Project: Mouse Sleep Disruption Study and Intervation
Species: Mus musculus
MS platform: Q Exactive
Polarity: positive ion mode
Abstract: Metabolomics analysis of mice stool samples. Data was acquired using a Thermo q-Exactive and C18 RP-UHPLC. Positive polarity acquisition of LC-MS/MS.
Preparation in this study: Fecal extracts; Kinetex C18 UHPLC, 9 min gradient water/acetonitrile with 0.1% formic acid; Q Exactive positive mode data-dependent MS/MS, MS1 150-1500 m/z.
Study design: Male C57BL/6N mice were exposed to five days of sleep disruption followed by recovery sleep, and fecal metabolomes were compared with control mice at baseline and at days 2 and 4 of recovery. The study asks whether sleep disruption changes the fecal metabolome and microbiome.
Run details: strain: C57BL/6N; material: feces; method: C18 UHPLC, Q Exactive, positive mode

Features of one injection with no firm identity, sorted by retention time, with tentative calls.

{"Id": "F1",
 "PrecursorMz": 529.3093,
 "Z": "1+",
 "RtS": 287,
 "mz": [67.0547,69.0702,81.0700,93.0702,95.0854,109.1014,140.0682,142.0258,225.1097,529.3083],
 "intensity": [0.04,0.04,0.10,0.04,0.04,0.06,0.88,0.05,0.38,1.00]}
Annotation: By mass alone: 109.1014 C8H13+, 81.0700 C6H9+. No formula scored well. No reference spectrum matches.

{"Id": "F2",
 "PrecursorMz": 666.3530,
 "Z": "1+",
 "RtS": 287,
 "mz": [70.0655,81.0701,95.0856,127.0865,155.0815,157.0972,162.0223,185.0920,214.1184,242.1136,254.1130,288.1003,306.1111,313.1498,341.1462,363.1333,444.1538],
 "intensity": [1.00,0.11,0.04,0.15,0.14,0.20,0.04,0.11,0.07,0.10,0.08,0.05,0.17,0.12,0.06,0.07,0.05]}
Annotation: Fragment formulas: 185.0920 C8H13N2O3+, 157.0972 C7H13N2O2+, 155.0815 C7H11N2O2+, 127.0865 C6H11N2O+, 81.0701 C6H9+, 70.0655 C4H8N+. Best ion formula, uncertain: C32H52N5O8S+.

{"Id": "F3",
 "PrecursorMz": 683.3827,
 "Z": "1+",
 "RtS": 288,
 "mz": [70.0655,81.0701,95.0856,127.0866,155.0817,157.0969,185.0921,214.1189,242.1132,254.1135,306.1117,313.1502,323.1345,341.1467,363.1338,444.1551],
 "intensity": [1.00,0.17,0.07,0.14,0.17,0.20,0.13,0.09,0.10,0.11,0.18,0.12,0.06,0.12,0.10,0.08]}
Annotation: By mass alone: 155.0817 C7H11N2O2+, 81.0701 C6H9+, 70.0655 C4H8N+. Commonly read as 70.0655 (proline immonium), though other structures fit. No formula scored well. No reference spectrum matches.

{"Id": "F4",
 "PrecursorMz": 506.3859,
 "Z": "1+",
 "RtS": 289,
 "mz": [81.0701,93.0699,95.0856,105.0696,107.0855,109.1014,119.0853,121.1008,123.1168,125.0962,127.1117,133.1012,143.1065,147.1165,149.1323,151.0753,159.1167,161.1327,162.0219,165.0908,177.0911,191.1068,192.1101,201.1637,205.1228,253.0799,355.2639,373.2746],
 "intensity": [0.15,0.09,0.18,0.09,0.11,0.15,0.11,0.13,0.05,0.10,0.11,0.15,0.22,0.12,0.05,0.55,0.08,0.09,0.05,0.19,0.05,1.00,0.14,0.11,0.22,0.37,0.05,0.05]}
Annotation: Fragments: 205.1228 C13H17O2+, 191.1068 C12H15O2+, 165.0908 C10H13O2+, 151.0753 C9H11O2+, 143.1065 C8H15O2+, 95.0856 C7H11+. Likely formula C30H48O5 ([M+NH4]+, ion C30H52NO5+).

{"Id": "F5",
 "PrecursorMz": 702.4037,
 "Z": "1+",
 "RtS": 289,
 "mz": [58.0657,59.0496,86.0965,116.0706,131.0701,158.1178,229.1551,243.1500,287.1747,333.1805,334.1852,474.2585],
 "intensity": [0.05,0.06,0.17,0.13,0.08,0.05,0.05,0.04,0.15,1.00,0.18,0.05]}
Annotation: By mass alone: 116.0706 C5H10NO2+, 86.0965 C5H12N+, 59.0496 C3H7O+. No formula scored well. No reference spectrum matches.

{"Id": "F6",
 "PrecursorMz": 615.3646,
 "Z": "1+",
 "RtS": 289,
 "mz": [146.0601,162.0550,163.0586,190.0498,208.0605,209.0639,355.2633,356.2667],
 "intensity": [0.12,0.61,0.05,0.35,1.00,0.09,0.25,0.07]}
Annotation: Fragments: 355.2633 C24H35O2+, 208.0605 C10H10NO4+, 190.0498 C10H8NO3+, 162.0550 C9H8NO2+. Best ion formula, uncertain: C34H51N2O8+. Class: Steroids and steroid derivatives.

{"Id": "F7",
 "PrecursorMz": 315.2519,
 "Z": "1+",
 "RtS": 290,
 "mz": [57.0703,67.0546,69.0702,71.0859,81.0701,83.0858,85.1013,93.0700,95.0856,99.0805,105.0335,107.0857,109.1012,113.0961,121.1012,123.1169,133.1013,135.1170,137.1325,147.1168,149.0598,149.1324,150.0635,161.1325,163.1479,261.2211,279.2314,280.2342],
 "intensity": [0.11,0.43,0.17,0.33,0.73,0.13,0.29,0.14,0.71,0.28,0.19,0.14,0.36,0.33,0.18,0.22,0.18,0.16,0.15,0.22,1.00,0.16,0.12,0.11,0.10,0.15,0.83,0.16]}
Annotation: Mass differences fit 2 H2O to 279.2314, 3 H2O to 261.2211. The ion is C18H35O4+. Another ion of the same compound would help confirm this.

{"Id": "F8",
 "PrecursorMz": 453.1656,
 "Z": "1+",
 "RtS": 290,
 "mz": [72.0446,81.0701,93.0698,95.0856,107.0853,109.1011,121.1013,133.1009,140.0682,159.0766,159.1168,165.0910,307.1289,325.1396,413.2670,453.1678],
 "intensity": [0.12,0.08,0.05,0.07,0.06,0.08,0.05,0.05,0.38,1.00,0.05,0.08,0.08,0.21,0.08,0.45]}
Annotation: By mass alone: 159.0766 C6H11N2O3+, 81.0701 C6H9+, 72.0446 C3H6NO+. No formula scored well. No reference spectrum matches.

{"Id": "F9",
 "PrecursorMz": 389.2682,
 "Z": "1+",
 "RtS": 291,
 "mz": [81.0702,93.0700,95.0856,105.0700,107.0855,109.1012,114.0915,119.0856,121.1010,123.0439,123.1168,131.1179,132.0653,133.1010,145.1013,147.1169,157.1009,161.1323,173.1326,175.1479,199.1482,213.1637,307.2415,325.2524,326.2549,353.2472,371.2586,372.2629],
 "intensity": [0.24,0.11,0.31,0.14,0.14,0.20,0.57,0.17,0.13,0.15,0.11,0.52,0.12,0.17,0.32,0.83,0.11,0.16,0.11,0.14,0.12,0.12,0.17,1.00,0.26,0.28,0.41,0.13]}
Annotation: Mass differences fit H2O to 371.2586, 2 H2O to 353.2472, CH2O2 + H2O to 325.2524. Fragments: 325.2524 C23H33O+, 147.1169 C11H15+. Likely formula C24H36O4 ([M+H]+, ion C24H37O4+). Class: Steroids and steroid derivatives.
Candidates for C24H36O4 [M+H]+, with the chance of each: 3,12-Diketocholanic acid, CC(CCC(=O)O)C1CCC2C3CCC4CC(=O)CCC4(C)C3CC(=O)C12C (0.43); 3,6-Diketocholanic acid, CC(CCC(=O)O)C1CCC2C3CC(=O)C4CC(=O)CCC4(C)C3CCC12C (0.03); 3beta-Hydroxy-19-oxochol-5-en-24-oic Acid, CC(CCC(=O)O)C1CCC2C3CC=C4CC(O)CCC4(C=O)C3CCC12C (0.03); not listed (0.51)

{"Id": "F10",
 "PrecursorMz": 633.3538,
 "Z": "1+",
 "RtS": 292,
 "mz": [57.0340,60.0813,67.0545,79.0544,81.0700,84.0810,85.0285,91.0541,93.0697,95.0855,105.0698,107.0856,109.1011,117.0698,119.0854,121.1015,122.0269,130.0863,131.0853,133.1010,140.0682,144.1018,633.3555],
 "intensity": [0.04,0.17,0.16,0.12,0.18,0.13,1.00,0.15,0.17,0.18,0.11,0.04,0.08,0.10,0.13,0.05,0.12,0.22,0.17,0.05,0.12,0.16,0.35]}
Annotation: By mass alone: 130.0863 C6H12NO2+, 95.0855 C7H11+, 85.0285 C4H5O2+. Commonly read as 85.0285 (the acylcarnitine marker), though other structures fit. No formula scored well. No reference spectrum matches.

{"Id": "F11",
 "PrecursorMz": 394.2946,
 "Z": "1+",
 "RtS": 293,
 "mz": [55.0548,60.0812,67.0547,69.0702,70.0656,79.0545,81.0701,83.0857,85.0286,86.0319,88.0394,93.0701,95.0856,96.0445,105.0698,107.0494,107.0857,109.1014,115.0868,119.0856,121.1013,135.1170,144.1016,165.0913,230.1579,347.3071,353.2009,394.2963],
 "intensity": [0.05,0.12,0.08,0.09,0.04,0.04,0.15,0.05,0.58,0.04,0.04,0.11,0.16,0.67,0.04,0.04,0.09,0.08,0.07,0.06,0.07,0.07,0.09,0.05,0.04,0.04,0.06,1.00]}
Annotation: Best ion formula, uncertain: C23H40NO4+. This scan alone may not settle the call.

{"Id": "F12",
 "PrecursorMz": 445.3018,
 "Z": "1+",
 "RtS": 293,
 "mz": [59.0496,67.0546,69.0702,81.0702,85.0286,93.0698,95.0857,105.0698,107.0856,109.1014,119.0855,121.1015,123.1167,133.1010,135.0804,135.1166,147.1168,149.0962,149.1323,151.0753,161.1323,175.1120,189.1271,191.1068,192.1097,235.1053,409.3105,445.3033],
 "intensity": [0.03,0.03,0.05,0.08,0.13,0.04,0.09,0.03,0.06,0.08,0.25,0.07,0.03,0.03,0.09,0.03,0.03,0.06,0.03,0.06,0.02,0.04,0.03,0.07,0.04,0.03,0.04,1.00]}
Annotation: Best ion formula, uncertain: C24H42N2NaO4+. Another ion of the same compound would help confirm this.

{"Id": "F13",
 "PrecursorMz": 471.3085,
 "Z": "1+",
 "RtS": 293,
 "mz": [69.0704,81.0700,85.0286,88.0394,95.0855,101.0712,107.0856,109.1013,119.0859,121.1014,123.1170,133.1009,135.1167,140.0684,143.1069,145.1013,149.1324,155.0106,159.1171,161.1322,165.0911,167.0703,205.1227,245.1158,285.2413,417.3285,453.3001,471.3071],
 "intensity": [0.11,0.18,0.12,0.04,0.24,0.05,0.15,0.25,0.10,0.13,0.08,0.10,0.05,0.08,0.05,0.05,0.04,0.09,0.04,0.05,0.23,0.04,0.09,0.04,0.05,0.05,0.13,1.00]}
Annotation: Mass differences fit H2O to 453.3001. By mass alone: 109.1013 C8H13+, 95.0855 C7H11+, 81.0700 C6H9+. No formula scored well. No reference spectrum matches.

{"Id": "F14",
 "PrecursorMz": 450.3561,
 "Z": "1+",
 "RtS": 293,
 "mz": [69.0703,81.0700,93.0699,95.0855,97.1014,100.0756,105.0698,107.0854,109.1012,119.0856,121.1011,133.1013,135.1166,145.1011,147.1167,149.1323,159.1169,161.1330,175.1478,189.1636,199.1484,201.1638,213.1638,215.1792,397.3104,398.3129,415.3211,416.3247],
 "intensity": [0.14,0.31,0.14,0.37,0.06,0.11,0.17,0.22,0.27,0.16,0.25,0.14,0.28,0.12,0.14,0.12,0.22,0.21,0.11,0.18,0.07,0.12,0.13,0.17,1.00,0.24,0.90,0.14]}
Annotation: Mass differences fit H2O + NH3 to 415.3211. Fragments: 415.3211 C27H43O3+, 397.3104 C27H41O2+, 135.1166 C10H15+, 109.1012 C8H13+, 95.0855 C7H11+, 81.0700 C6H9+. Likely formula C27H44O4 ([M+NH4]+, ion C27H48NO4+). Class: Steroids and steroid derivatives.

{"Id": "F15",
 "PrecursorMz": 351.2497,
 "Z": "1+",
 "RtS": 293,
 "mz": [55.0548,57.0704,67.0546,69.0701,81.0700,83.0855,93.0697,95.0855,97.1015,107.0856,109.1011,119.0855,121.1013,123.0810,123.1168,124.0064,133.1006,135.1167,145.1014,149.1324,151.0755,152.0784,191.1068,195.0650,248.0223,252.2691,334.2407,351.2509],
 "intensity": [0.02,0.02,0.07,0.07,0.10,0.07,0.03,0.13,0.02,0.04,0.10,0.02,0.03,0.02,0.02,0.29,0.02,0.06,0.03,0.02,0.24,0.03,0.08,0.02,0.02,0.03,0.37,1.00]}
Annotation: Likely formula C19H36O4 ([M+Na]+, ion C19H36NaO4+). Another ion of the same compound would help confirm this.

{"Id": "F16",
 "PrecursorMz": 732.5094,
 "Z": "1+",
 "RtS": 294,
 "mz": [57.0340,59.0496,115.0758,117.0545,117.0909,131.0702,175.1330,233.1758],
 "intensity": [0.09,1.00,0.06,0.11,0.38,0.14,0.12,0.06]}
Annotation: Fragments: 175.1330 C9H19O3+, 131.0702 C6H11O3+, 117.0909 C6H13O2+, 117.0545 C5H9O3+, 59.0496 C3H7O+, 57.0340 C3H5O+. Best ion formula, uncertain: C35H74NO14+.
Candidates for C35H70O14 [M+NH4]+, with the chance of each: CC(O)COC(C)COC(C)COC(C)COC(C)COC(C)COC(C)COC(C)COC(C)COC(C)COC(C)COCC(=O)O (in silico) (0.10); not listed (0.90)

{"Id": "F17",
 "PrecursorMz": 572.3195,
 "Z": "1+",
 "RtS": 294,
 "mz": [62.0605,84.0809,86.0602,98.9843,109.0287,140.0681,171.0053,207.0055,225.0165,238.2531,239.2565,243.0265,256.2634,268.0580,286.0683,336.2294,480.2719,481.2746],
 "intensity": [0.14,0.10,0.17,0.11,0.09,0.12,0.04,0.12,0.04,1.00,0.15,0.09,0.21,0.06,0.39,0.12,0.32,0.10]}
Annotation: By mass alone: 86.0602 C4H8NO+, 84.0809 C5H10N+, 62.0605 C2H8NO+. Formula candidates: C30H47NNaO8+ (95% of fragment height). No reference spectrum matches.

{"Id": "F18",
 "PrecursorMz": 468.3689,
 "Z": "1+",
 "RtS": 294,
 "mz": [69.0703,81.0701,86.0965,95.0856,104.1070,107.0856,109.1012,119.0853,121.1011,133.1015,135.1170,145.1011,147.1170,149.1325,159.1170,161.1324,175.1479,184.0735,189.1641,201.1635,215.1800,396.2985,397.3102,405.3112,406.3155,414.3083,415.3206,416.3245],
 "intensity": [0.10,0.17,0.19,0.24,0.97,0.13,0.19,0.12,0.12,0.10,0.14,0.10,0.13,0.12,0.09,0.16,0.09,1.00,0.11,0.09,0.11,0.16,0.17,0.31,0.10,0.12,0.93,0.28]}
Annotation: By mass alone: 104.1070 C5H14NO+, 95.0856 C7H11+, 86.0965 C5H12N+. Commonly read as 104.1070 (choline), though other structures fit. No formula scored well. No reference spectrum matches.

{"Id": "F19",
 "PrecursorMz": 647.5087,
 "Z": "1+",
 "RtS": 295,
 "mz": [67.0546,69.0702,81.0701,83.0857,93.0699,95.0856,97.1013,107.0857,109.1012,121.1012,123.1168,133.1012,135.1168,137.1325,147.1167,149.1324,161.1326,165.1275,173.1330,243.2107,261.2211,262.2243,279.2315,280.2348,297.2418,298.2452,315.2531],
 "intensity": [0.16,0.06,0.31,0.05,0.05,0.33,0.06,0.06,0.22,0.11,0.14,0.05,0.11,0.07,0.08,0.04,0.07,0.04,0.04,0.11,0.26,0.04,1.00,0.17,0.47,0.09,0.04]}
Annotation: Best ion formula, uncertain: C36H71O9+. Another ion of the same compound would help confirm this.
